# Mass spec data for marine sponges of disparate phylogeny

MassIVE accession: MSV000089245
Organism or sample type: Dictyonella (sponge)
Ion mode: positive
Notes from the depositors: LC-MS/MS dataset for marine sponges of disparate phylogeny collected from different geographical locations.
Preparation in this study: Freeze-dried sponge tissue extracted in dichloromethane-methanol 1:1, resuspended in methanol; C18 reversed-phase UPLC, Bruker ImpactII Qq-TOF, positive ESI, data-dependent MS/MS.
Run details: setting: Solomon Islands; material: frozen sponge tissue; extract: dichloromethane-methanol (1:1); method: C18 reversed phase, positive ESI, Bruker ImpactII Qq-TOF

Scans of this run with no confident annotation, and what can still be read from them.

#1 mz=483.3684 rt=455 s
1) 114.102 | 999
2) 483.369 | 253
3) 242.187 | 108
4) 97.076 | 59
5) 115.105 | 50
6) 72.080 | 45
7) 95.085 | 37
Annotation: Tentative formulas, best first: C29H47N4O2+ (83% of fragment height). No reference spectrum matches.

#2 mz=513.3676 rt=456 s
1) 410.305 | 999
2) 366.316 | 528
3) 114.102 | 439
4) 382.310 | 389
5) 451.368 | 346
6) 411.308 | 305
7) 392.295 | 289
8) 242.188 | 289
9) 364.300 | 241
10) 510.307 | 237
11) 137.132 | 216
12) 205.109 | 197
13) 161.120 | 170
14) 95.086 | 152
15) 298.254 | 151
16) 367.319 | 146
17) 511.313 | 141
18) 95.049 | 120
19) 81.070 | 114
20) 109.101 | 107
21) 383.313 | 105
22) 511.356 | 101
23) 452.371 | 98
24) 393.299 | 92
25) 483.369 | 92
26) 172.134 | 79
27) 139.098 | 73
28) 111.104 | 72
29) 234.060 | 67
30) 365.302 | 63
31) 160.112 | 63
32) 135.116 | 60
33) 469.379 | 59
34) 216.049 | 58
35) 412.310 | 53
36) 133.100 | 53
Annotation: Small ions: 160.112 C11H14N+, 109.101 C8H13+, 95.086 C7H11+, 81.070 C6H9+. No confident formula. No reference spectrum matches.

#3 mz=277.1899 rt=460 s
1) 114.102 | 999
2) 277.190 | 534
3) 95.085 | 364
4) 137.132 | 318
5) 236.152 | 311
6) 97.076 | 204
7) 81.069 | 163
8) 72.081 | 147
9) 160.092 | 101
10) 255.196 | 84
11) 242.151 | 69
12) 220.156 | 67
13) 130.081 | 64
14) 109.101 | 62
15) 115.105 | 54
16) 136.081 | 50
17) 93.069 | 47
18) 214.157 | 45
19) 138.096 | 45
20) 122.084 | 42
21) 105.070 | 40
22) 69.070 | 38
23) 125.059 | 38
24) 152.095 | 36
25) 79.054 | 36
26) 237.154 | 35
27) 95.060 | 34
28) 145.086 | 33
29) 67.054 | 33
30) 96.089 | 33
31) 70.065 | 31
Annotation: Small ions: 109.101 C8H13+, 97.076 C5H9N2+, 95.085 C7H11+, 81.069 C6H9+, 72.081 C4H10N+. No confident formula. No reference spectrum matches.

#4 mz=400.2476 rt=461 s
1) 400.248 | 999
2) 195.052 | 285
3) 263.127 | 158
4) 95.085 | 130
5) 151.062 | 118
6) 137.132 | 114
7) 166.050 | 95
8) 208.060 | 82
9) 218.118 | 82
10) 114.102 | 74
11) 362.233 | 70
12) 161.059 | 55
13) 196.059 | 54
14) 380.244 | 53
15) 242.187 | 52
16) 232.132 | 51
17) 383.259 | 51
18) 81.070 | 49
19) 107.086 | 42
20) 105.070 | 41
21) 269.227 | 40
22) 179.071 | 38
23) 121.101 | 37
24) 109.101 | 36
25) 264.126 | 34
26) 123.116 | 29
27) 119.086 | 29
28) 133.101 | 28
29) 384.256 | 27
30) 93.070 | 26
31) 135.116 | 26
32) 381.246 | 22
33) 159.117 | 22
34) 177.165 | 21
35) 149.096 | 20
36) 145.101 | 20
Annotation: Small ions: 133.101 C10H13+, 119.086 C9H11+, 109.101 C8H13+, 107.086 C8H11+, 105.070 C8H9+, 95.085 C7H11+, 93.070 C7H9+, 81.070 C6H9+. Tentative formulas, best first: C24H34NO4+ (83% of fragment height). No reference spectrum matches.

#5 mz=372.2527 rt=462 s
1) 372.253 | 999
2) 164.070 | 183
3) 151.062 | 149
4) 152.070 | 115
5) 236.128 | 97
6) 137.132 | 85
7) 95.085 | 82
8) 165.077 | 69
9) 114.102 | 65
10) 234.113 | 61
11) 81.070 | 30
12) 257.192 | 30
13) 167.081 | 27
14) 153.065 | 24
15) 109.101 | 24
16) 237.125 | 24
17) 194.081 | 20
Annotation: Main product ions: 236.128 C13H18NO3+, 164.070 C9H10NO2+, 152.070 C8H10NO2+, 95.085 C7H11+. Likely formula C23H33NO3 ([M+H]+, ion C23H34NO3+).
Structure candidates for C23H33NO3 [M+H]+, most likely first: CC1=CCCC2C1(C)CCC(C)C2(C)CC1=CC(=O)C=C(NCCO)C1=O (0.17); CC1=CCCC2C1(C)CCC(C)C2(C)CC1=CC(=O)C(NCCO)=CC1=O (0.15); other (0.68)

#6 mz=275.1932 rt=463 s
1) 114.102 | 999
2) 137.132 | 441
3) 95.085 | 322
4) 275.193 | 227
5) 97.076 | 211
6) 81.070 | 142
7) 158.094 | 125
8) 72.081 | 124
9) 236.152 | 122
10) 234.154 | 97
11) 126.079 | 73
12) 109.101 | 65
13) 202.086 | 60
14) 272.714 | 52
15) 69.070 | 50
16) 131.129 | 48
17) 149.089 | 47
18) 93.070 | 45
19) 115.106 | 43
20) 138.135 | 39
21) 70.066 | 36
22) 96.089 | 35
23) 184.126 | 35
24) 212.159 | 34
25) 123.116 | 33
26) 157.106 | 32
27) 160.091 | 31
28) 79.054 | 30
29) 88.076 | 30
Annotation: Small ions: 72.081 C4H10N+, 69.070 C5H9+. No confident formula. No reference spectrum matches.

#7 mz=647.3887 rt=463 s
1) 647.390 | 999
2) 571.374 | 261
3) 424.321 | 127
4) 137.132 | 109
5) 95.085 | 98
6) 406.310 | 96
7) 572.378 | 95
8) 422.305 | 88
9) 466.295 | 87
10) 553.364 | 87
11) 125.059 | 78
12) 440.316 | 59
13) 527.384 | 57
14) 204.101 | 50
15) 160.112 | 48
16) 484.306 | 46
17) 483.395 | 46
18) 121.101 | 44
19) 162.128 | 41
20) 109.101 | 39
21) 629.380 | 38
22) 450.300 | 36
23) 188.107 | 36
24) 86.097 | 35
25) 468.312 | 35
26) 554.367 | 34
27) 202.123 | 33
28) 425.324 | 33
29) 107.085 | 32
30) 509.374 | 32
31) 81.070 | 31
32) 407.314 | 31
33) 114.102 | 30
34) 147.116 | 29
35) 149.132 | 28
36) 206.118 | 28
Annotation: Neutral losses: H2O to 629.380. Small ions: 162.128 C11H16N+, 160.112 C11H14N+, 147.116 C11H15+, 109.101 C8H13+, 107.085 C8H11+, 95.085 C7H11+, 86.097 C5H12N+, 81.070 C6H9+. Tentative formulas, best first: C35H55N2O9+ (100% of fragment height). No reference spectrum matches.

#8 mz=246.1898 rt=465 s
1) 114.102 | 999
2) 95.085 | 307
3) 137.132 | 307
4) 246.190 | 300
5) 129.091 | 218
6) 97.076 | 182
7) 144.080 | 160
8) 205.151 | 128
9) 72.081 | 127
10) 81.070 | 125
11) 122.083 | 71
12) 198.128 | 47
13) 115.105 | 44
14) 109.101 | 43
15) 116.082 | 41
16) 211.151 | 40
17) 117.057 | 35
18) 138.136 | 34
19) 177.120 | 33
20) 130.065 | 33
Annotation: Small ions: 72.081 C4H10N+. No confident formula. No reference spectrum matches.

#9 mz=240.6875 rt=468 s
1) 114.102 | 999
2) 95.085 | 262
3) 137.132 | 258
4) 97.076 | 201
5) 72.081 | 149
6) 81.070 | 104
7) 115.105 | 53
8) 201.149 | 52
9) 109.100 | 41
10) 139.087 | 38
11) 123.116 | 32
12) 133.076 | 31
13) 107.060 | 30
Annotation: No confident formula. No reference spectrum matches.

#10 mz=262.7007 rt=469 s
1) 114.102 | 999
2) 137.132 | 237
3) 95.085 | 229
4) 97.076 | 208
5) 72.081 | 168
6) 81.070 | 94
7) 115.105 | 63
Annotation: No confident formula. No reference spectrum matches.

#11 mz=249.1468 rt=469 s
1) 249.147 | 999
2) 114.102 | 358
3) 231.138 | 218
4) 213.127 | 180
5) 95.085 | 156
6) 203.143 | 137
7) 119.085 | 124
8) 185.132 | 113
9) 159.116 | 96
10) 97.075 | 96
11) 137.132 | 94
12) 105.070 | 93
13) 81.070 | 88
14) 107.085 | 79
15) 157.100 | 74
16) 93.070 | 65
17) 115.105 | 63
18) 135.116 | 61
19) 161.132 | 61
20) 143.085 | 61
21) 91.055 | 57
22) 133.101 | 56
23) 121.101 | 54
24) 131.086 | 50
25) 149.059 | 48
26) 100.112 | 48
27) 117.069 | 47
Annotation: Neutral losses: H2O to 231.138, 2 H2O to 213.127, CH2O2 to 203.143, CH2O2 + H2O to 185.132. Fragment formulas: 231.138 C15H19O2+, 213.127 C15H17O+, 203.143 C14H19O+, 185.132 C14H17+, 119.085 C9H11+, 95.085 C7H11+. Likely formula C15H20O3 ([M+H]+, ion C15H21O3+).
Structure candidates for C15H20O3 [M+H]+, most likely first: Atractylenolide III, C=C1CCCC2(C)CC3(O)OC(=O)C(C)=C3CC12 (0.16); Haageanolide, C=C1C(=O)OC2C=C(C)CCC=C(C)C(O)CC12 (0.09); CC1=CC2CC34OC5OC5C3(O4)C(C)(C)C2CC1 (0.05); other (0.70)

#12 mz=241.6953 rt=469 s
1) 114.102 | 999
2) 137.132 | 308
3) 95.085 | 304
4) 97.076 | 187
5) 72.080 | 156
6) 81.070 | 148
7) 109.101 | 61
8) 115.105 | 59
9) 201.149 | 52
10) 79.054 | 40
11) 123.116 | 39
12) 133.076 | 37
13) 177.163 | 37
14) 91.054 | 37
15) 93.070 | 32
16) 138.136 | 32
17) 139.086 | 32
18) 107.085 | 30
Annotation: No confident formula. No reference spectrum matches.

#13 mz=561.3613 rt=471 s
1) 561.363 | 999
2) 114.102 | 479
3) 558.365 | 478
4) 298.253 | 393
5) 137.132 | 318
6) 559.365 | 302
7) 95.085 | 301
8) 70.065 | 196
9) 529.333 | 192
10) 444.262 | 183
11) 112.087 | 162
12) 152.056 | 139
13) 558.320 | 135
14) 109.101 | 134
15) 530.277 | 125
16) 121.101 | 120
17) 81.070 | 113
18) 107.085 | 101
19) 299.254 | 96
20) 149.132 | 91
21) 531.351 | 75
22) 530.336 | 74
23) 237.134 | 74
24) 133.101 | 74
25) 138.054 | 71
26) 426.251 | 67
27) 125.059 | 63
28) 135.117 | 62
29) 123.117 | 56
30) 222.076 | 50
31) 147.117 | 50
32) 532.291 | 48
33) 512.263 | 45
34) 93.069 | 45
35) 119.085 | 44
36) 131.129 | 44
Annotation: Neutral losses: CH2O to 531.351, CH4O to 529.333. Best ion formula, uncertain: C33H50N2NaO4+. Another ion of the same compound would help confirm this.

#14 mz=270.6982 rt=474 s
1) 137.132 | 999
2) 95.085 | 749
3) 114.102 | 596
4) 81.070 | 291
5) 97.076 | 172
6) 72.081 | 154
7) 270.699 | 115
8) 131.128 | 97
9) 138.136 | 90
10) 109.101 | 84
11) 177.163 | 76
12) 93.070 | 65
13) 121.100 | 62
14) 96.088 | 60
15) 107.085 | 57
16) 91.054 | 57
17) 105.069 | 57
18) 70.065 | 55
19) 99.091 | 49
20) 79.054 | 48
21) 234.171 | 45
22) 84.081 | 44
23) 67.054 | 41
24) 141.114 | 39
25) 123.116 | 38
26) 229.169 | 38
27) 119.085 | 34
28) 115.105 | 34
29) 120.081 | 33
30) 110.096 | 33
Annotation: Small ions: 70.065 C4H8N+. No confident formula. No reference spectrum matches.

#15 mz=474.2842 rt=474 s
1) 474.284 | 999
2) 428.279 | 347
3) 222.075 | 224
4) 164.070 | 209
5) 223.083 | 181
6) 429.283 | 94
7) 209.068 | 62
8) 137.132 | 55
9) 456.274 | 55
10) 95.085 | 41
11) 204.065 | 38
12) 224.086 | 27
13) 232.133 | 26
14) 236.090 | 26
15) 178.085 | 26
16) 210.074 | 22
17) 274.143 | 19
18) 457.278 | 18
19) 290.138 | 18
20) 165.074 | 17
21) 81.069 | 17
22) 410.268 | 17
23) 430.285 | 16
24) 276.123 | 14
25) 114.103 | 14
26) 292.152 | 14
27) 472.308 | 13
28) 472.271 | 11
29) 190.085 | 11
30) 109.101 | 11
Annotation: Neutral losses: H2O to 456.274, CH2O2 to 428.279. Fragments: 456.274 C27H38NO5+, 428.279 C26H38NO4+, 222.075 C11H12NO4+, 164.070 C9H10NO2+. Likely formula C27H39NO6 ([M+H]+, ion C27H40NO6+).

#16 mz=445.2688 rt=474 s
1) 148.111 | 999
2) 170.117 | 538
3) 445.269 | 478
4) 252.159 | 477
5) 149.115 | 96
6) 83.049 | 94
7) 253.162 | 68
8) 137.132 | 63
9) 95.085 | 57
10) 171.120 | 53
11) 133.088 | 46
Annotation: Fragment formulas: 252.159 C14H22NO3+, 170.117 C9H16NO2+, 148.111 C10H14N+. Best ion formula, uncertain: C25H37N2O5+.
